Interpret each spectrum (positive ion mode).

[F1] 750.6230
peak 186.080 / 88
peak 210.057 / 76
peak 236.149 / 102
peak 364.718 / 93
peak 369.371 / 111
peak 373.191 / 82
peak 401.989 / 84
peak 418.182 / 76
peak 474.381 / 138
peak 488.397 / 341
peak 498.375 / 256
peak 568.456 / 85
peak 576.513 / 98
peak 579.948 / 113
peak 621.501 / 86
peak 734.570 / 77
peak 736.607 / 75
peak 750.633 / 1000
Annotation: Assigned ions: 568.456 C33H62NO6+, 474.381 C26H52NO6+, 369.371 C24H49O2+, 236.149 C10H22NO5+. Tentative composition C45H84NO7+. Elutes at 478 s.

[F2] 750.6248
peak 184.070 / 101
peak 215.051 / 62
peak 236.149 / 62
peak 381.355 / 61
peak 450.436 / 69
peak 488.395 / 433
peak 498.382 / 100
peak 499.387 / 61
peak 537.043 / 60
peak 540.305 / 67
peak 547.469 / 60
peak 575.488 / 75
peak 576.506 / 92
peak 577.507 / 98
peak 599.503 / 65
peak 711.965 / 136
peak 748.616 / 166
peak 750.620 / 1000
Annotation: Peaks explained: 575.488 C33H67O7+, 488.395 C27H54NO6+, 236.149 C10H22NO5+. Tentative composition C45H84NO7+. Elutes at 486 s.

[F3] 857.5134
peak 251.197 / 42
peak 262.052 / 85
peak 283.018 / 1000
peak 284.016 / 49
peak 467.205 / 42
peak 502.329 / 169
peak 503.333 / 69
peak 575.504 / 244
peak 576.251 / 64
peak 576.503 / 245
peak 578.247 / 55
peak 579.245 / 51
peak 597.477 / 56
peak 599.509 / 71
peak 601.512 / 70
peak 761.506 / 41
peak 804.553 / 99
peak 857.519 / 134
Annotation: Fragments: 575.504 C37H67O4+, 283.018 C6H13NaO9P+. Likely the lipid PI 34:2 (C43H79O13P, [M+Na]+). Elutes at 486 s.

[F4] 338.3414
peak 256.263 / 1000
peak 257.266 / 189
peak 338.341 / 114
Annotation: [M+H]+ of C22H43NO; probably N-cyclohexylhexadecanamide, CCCCCCCCCCCCCCCC(=O)NC1CCCCC1 or a near isomer. Elutes at 547 s.
Chance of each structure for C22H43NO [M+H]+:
  N-cyclohexylhexadecanamide, CCCCCCCCCCCCCCCC(=O)NC1CCCCC1: 0.74
  other: 0.26

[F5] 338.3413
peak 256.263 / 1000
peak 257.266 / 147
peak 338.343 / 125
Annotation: [M+H]+ of C22H43NO; probably N-cyclohexylhexadecanamide, CCCCCCCCCCCCCCCC(=O)NC1CCCCC1 or a near isomer. Class: Fatty Acyls. Elutes at 548 s.
Chance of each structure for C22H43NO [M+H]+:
  N-cyclohexylhexadecanamide, CCCCCCCCCCCCCCCC(=O)NC1CCCCC1: 0.74
  other: 0.26

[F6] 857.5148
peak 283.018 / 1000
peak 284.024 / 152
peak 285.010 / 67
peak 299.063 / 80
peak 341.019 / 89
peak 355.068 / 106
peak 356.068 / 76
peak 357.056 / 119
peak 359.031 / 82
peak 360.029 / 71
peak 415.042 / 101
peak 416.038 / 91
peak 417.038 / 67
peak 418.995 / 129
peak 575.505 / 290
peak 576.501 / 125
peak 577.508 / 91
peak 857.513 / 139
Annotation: Fragment formulas: 575.505 C37H67O4+, 283.018 C6H13NaO9P+. Likely the lipid PI 34:2 (C43H79O13P, [M+Na]+). Elutes at 549 s.

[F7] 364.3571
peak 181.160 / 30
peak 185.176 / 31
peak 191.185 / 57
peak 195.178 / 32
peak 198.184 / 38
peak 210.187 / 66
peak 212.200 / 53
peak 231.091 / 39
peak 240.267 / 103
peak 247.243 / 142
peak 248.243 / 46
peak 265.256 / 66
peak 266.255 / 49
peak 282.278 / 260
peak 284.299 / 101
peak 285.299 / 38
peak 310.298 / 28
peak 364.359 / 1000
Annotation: Assigned ions: 282.278 C18H36NO+, 247.243 C18H31+, 212.200 C13H26NO+. Ion C24H46NO+, likely [M+H]+ of C24H45NO; structure open. Elutes at 554 s.

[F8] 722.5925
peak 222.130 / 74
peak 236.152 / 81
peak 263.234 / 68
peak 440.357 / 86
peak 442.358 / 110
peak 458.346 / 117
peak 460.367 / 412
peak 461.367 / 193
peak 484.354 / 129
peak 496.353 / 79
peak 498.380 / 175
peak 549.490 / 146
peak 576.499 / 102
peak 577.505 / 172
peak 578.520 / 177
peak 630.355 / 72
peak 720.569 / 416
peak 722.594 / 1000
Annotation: Tentative composition C43H80NO7+. This scan alone may not settle the call. Elutes at 557 s.

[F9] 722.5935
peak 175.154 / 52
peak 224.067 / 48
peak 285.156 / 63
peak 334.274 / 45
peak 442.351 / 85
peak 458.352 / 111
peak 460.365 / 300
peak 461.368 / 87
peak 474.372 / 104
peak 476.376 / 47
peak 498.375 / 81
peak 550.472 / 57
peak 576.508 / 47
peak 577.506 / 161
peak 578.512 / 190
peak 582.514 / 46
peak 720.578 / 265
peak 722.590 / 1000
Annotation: Assigned ions: 578.512 C36H68NO4+, 460.365 C25H50NO6+, 442.351 C25H48NO5+, 334.274 C21H36NO2+. Tentative composition C43H80NO7+. Elutes at 557 s.

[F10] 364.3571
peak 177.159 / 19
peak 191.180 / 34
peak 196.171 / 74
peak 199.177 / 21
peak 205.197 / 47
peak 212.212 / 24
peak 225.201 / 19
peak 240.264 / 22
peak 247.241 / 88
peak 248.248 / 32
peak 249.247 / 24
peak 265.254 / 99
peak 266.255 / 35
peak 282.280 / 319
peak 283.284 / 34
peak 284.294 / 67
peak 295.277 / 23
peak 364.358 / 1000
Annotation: Ion C24H46NO+, likely [M+H]+ of C24H45NO; structure open. This scan alone may not settle the call. Elutes at 558 s.

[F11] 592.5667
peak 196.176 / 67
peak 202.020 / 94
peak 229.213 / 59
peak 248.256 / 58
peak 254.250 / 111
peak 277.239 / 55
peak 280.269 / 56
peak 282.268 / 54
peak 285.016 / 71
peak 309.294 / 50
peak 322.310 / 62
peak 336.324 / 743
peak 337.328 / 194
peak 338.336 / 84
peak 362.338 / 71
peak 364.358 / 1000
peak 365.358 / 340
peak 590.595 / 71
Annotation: Tentative composition C38H74NO3+. This scan alone may not settle the call. Elutes at 563 s.

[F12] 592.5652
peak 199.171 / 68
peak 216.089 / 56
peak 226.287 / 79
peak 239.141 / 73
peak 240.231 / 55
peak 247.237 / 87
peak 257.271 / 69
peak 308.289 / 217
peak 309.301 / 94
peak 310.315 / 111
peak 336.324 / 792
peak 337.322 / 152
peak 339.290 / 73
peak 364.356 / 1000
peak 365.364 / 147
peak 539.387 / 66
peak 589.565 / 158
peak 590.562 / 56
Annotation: Tentative composition C38H74NO3+. This scan alone may not settle the call. Elutes at 563 s.

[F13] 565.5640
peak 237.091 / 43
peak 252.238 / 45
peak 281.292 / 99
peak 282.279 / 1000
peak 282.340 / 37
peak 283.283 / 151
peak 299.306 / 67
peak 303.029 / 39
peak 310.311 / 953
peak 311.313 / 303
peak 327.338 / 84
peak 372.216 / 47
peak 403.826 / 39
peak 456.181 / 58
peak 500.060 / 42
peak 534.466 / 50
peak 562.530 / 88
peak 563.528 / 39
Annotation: [M+H]+ of C36H72N2O2; a weak lead is N-[2-(hexadecanoylamino)ethyl]octadecanamide, CCCCCCCCCCCCCCCCCC(=O)NCCNC(=O)CCCCCCCCCCCCCCC or something close to it. This scan alone may not settle the call. Elutes at 564 s.
Chance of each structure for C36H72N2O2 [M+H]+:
  N-[2-(hexadecanoylamino)ethyl]octadecanamide, CCCCCCCCCCCCCCCCCC(=O)NCCNC(=O)CCCCCCCCCCCCCCC: 0.69
  other: 0.31

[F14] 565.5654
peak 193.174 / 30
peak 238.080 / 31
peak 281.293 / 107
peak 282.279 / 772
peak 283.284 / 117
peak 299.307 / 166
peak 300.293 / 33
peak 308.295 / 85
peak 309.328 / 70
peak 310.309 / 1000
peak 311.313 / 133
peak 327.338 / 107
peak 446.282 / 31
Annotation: Fragments: 310.309 C20H40NO+, 282.279 C18H36NO+. [M+H]+ of C36H72N2O2; probably N-[2-(hexadecanoylamino)ethyl]octadecanamide, CCCCCCCCCCCCCCCCCC(=O)NCCNC(=O)CCCCCCCCCCCCCCC or a near isomer. Elutes at 564 s.
Chance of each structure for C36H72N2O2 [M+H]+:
  N-[2-(hexadecanoylamino)ethyl]octadecanamide, CCCCCCCCCCCCCCCCCC(=O)NCCNC(=O)CCCCCCCCCCCCCCC: 0.72
  other: 0.28

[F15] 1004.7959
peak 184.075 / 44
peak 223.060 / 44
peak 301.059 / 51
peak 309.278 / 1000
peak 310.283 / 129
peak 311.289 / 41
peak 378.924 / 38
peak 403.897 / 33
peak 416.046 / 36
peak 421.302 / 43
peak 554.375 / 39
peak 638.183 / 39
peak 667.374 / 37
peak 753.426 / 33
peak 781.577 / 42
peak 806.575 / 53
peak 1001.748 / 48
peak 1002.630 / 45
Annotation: Tentative composition C56H110NO13+. Elutes at 564 s.
Chance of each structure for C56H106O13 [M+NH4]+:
  Trehalose-6,6'-dibehenate, CCCCCCCCCCCCCCCCCCCCCC(=O)OCC1OC(OC2OC(COC(=O)CCCCCCCCCCCCCCCCCCCCC)C(O)C(O)C2O)C(O)C(O)C1O: 0.20
  other: 0.80

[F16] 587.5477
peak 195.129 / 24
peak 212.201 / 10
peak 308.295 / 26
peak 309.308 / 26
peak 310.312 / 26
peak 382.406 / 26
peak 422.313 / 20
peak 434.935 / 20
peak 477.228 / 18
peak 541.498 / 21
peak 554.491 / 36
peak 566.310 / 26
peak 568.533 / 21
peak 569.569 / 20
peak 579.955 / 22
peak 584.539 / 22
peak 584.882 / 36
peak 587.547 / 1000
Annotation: Composition C36H72N2NaO2+; not identified further. This ion alone may not settle the call. Elutes at 566 s.

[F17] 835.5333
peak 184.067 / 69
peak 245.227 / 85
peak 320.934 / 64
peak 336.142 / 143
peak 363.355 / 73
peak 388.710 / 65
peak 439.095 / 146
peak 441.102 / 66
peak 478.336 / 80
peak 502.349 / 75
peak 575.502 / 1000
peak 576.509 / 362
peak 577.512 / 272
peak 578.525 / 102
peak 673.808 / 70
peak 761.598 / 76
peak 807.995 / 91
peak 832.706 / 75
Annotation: Ion C43H80O13P+, likely [M+H]+ of C43H79O13P; structure open. Elutes at 570 s.

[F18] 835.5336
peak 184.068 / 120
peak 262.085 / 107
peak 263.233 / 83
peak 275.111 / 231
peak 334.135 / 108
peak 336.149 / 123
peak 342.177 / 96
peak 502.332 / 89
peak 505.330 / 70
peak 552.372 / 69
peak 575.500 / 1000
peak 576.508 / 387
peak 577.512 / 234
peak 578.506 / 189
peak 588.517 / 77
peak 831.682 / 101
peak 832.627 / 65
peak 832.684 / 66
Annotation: Fragments: 505.330 C26H50O7P+, 275.111 C12H19O7+. Tentative composition C43H80O13P+. Elutes at 573 s.

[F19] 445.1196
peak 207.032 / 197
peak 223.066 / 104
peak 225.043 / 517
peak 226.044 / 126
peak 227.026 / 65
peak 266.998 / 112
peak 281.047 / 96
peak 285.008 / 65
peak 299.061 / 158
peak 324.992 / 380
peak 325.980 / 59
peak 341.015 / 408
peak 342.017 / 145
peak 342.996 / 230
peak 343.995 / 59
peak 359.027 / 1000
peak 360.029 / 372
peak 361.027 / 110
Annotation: Likely siloxane background ion. Elutes at 575 s.

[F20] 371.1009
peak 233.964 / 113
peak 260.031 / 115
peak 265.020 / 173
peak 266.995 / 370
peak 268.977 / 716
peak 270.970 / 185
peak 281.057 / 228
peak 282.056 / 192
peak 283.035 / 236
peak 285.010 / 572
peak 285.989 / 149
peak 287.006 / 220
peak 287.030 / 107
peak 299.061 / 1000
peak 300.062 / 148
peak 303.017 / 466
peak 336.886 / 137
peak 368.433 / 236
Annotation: Likely siloxane background ion. Elutes at 576 s.

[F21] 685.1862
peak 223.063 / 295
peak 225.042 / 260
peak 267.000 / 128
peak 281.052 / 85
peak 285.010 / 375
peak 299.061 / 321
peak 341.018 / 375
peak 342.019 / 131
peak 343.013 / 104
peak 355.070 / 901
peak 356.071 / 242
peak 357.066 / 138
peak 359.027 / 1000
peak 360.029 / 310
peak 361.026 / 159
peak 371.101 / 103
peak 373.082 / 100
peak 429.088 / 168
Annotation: Likely siloxane background ion. Elutes at 576 s.

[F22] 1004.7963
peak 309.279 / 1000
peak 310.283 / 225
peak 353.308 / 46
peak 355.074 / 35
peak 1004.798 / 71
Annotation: Ion C56H110NO13+, likely [M+NH4]+ of C56H106O13; structure open. Elutes at 576 s.
Chance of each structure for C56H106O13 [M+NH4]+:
  CCCCCCCCC=CCCCCCCCC(=O)OCCOCCOCCOCCOCCOCCOCCOCCOCCOCCOC(=O)CCCCCCCC=CCCCCCCCC (in silico): 0.14
  other: 0.86

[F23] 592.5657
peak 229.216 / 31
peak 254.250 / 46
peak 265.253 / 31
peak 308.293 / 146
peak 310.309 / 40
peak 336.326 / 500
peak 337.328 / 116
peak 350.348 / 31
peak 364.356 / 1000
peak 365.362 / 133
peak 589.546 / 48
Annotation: Tentative composition C38H74NO3+. This scan alone may not settle the call. Elutes at 576 s.

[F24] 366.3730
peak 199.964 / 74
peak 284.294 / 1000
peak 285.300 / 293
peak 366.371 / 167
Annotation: [M+H]+ of C24H47NO; a weak lead is N-cyclohexyloctadecanamide, CCCCCCCCCCCCCCCCCC(=O)NC1CCCCC1 or something close to it. Elutes at 578 s.
Chance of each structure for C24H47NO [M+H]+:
  N-cyclohexyloctadecanamide, CCCCCCCCCCCCCCCCCC(=O)NC1CCCCC1: 0.66
  other: 0.34

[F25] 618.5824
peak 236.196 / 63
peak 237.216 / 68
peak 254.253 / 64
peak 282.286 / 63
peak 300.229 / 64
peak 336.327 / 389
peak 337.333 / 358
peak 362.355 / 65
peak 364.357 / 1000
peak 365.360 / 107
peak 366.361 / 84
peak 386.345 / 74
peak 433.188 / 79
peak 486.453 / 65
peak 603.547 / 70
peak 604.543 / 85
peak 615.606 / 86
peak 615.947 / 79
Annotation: Main product ions: 364.357 C24H46NO+, 336.327 C22H42NO+. Tentative composition C40H76NO3+. Elutes at 583 s.

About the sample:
Mass spectrometer: maXis
Study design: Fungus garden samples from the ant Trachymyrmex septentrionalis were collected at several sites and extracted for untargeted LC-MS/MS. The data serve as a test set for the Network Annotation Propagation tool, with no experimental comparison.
Run type: blank
Method: C18 reversed phase, ESI, maXis Q-TOF
Study: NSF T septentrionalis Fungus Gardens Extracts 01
